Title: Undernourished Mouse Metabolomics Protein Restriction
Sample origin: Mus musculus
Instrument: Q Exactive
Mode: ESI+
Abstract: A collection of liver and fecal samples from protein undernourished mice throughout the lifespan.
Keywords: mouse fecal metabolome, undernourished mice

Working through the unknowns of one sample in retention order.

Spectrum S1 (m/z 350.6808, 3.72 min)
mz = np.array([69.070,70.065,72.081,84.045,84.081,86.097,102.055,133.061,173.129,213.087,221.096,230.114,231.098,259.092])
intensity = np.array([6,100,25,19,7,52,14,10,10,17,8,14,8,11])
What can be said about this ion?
By mass alone: 102.055 C4H8NO2+, 86.097 C5H12N+, 84.081 C5H10N+, 84.045 C4H6NO+, 72.081 C4H10N+, 70.065 C4H8N+, 69.070 C5H9+. No formula scored well. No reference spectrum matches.

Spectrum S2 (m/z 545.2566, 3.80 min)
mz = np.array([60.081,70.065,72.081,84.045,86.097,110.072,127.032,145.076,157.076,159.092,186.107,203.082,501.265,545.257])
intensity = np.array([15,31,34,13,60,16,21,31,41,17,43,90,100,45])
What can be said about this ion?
Neutral losses: CO2 to 501.265. By mass alone: 86.097 C5H12N+, 84.045 C4H6NO+, 72.081 C4H10N+, 70.065 C4H8N+, 60.081 C3H10N+. No formula scored well. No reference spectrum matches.

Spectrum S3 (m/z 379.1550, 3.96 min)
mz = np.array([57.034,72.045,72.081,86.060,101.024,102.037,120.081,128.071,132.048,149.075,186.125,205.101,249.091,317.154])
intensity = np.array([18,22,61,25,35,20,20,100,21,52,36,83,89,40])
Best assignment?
Ion formula probably C15H27N2O7S+. (p = 0.53).
Fragment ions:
  57.034 = C3H5O+
  72.045 = C3H6NO+
  72.081 = C4H10N+
  86.060 = C4H8NO+
  101.024 = C4H5O3+
  102.037 = C4H8NS+
  120.081 = C8H10N+
  128.071 = C6H10NO2+
  132.048 = C5H10NOS+
  149.075 = C5H13N2OS+
  205.101 = C8H17N2O2S+ (C7H10O5 lost)
  249.091 = C9H17N2O4S+ (C6H10O3 lost)
  317.154 = C14H25N2O4S+ (CH2O3 lost)

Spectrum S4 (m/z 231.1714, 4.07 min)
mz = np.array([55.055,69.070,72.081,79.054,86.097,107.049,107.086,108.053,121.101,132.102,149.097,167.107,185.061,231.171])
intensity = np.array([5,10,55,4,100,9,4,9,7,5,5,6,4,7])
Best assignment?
Tentatively ValylIsoleucine, CCC(C)C(NC(=O)C(N)C(C)C)C(=O)O or a related isomer (C11H22N2O3, [M+H]+). Likely class: Carboxylic acids and derivatives. (p = 0.53).
Fragment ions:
  55.055 = C4H7+ (C7H16N2O3 lost)
  69.070 = C5H9+ (C6H14N2O3 lost)
  72.081 = C4H10N+ (C7H13NO3 lost)
  79.054 = C6H7+ (C5H16N2O3 lost)
  86.097 = C5H12N+ (C6H11NO3 lost)
  107.049 = C7H7O+ (C4H16N2O2 lost)
  121.101 = C9H13+ (C2H10N2O3 lost)
  132.102 = C6H14NO2+ (C5H9NO lost)
  149.097 = C10H13O+ (CH10N2O2 lost)
  167.107 = C10H15O2+ (CH8N2O lost)
  231.171 = precursor

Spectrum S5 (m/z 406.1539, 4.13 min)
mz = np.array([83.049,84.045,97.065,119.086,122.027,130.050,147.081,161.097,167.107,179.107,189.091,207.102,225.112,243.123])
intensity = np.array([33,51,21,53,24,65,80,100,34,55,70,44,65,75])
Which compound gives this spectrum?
By mass alone: 130.050 C5H8NO3+, 119.086 C9H11+, 84.045 C4H6NO+. Formula candidates: C17H28NO8S+ (97% of fragment height). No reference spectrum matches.

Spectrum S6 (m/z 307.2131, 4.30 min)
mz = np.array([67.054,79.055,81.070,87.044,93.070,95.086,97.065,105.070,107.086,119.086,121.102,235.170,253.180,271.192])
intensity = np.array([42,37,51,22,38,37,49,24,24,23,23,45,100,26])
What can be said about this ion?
Likely formula C15H30O6 ([M+H]+, ion C15H31O6+). (p = 0.83).
Fragment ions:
  67.054 = C5H7+
  79.055 = C6H7+
  81.070 = C6H9+
  87.044 = C4H7O2+
  93.070 = C7H9+
  95.086 = C7H11+
  97.065 = C6H9O+
  105.070 = C8H9+
  107.086 = C8H11+
  119.086 = C9H11+ (C6H20O6 lost)
  121.102 = C9H13+ (C6H18O6 lost)
  235.170 = C15H23O2+ (H8O4 lost)
  253.180 = C15H25O3+ (3 H2O lost)
  271.192 = C15H27O4+ (2 H2O lost)

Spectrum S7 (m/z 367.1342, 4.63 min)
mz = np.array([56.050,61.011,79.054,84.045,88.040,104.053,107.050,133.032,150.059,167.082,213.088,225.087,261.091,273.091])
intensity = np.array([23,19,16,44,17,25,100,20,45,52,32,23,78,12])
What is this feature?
By mass alone: 88.040 C3H6NO2+, 84.045 C4H6NO+, 79.054 C6H7+, 56.050 C3H6N+. Formula candidates: C17H23N2O5S+ (100% of fragment height). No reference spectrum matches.

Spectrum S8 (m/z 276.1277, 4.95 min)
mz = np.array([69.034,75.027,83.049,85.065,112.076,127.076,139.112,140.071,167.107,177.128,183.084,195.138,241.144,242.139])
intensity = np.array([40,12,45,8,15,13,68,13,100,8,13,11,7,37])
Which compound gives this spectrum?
Ion formula probably C12H22NO4S+. (p = 0.62).
Fragment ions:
  69.034 = C4H5O+
  75.027 = C3H7S+
  83.049 = C5H7O+ (C7H15NO3S lost)
  85.065 = C5H9O+ (C7H13NO3S lost)
  112.076 = C6H10NO+ (C6H12O3S lost)
  127.076 = C7H11O2+ (C5H11NO2S lost)
  139.112 = C9H15O+ (C3H7NO3S lost)
  140.071 = C7H10NO2+ (C5H12O2S lost)
  167.107 = C10H15O2+ (C2H7NO2S lost)
  177.128 = C12H17O+ (H5NO3S lost)
  183.084 = C10H15OS+ (C2H7NO3 lost)
  195.138 = C12H19O2+ (H3NO2S lost)
  242.139 = C12H20NO4+ (H2S lost)
Candidates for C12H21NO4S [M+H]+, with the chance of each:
  CC(C)C(C)C(=O)CC(CSCC(N)=O)C(=O)O, p=0.14
  something else, p=0.86

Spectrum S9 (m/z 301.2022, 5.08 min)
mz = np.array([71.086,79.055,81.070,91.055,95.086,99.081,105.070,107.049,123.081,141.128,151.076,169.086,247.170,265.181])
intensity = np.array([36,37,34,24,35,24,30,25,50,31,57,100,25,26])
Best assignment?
Likely formula C16H28O5 ([M+H]+, ion C16H29O5+). (p = 0.83).
Fragment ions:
  71.086 = C5H11+
  79.055 = C6H7+
  81.070 = C6H9+
  91.055 = C7H7+
  95.086 = C7H11+
  99.081 = C6H11O+
  105.070 = C8H9+ (C8H20O5 lost)
  107.049 = C7H7O+ (C9H22O4 lost)
  123.081 = C8H11O+ (C8H18O4 lost)
  141.128 = C9H17O+ (C7H12O4 lost)
  151.076 = C9H11O2+ (C7H18O3 lost)
  169.086 = C9H13O3+ (C7H16O2 lost)
  247.170 = C16H23O2+ (3 H2O lost)
  265.181 = C16H25O3+ (2 H2O lost)
Candidates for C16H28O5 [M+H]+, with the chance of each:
  CCCCCC(=O)CCC1C(O)CC(O)C1CCC(=O)O, p=0.10
  something else, p=0.90

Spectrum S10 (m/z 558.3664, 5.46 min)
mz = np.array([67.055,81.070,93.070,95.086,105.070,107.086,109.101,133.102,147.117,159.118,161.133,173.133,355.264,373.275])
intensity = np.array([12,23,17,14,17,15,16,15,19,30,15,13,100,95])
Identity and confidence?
By mass alone: 159.118 C12H15+, 133.102 C10H13+, 109.101 C8H13+, 107.086 C8H11+, 105.070 C8H9+, 95.086 C7H11+, 93.070 C7H9+, 81.070 C6H9+, 67.055 C5H7+. No formula scored well. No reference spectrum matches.

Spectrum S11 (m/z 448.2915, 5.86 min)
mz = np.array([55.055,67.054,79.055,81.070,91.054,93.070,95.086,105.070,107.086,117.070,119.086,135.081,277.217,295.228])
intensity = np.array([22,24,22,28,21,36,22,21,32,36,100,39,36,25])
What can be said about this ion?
Ion formula probably C22H42NO8+. (p = 0.53).
Fragment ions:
  55.055 = C4H7+
  67.054 = C5H7+
  79.055 = C6H7+
  81.070 = C6H9+
  91.054 = C7H7+
  93.070 = C7H9+
  95.086 = C7H11+
  105.070 = C8H9+
  107.086 = C8H11+
  117.070 = C9H9+
  119.086 = C9H11+
  135.081 = C9H11O+
  295.228 = C18H31O3+ (C4H11NO5 lost)

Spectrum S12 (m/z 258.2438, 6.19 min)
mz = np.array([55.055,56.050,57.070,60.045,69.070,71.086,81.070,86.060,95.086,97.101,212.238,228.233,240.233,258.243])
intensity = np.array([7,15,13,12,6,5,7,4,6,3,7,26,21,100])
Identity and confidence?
The ion is C15H32NO2+. A better scan would help confirm this. (p = 0.95).
Fragment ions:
  55.055 = C4H7+
  56.050 = C3H6N+
  57.070 = C4H9+
  60.045 = C2H6NO+ (C13H26O lost)
  69.070 = C5H9+ (C10H23NO2 lost)
  71.086 = C5H11+ (C10H21NO2 lost)
  81.070 = C6H9+ (C9H23NO2 lost)
  86.060 = C4H8NO+ (C11H24O lost)
  95.086 = C7H11+ (C8H21NO2 lost)
  97.101 = C7H13+ (C8H19NO2 lost)
  212.238 = C14H30N+ (CH2O2 lost)
  228.233 = C14H30NO+ (CH2O lost)
  240.233 = C15H30NO+ (H2O lost)
  258.243 = precursor

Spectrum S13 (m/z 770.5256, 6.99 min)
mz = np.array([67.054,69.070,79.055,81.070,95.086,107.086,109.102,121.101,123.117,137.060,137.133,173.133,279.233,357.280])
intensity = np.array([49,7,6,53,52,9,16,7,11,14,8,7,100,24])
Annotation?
By mass alone: 137.133 C10H17+, 123.117 C9H15+, 109.102 C8H13+, 107.086 C8H11+, 95.086 C7H11+, 81.070 C6H9+, 79.055 C6H7+, 69.070 C5H9+, 67.054 C5H7+. No formula scored well. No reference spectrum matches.

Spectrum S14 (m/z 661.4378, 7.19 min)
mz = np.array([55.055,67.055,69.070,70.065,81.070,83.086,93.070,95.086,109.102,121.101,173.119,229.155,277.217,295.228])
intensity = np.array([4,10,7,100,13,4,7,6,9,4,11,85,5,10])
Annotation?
By mass alone: 109.102 C8H13+, 95.086 C7H11+, 93.070 C7H9+, 81.070 C6H9+, 70.065 C4H8N+, 69.070 C5H9+, 67.055 C5H7+. No formula scored well. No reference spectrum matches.

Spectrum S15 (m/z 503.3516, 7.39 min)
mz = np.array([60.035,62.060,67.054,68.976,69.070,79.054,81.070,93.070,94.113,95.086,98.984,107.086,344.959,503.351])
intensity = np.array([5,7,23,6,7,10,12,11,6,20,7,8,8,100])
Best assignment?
Ion formula probably C29H52KO4+. Another ion of the same compound would help confirm this. (p = 0.70).
Fragment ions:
  67.054 = C5H7+
  69.070 = C5H9+
  79.054 = C6H7+
  81.070 = C6H9+
  93.070 = C7H9+
  95.086 = C7H11+
  98.984 = C2H4KO2+
  107.086 = C8H11+
  503.351 = precursor
